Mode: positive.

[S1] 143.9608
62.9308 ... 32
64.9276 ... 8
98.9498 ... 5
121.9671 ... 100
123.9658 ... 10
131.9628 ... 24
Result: Reads as inorganic or metal-containing ion. Elutes at 726 s.

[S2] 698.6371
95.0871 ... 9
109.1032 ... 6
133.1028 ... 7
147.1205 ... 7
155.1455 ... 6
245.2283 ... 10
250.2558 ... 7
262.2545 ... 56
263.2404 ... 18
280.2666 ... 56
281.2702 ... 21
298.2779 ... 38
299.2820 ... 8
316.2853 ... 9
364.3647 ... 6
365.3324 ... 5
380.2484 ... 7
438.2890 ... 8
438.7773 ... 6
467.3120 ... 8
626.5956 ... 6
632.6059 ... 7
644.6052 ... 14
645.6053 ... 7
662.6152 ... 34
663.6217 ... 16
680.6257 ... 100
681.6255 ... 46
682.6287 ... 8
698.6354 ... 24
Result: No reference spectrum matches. No confident formula. Neutral losses: H2O to 680.6257, 2 H2O to 662.6152, 3 H2O to 644.6052. Elutes at 744 s.

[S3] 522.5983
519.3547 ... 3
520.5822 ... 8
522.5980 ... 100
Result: The ion is C36H76N+. Elutes at 781 s.

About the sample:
Source given for the study: food metagenome
Mass spectrometer: maXis
Sample: extract: ethanol; method: C18 RP-UHPLC, positive mode, Bruker maXis Impact; material: golden flaxseed; food type: Flax_seeds; setting: food
Study: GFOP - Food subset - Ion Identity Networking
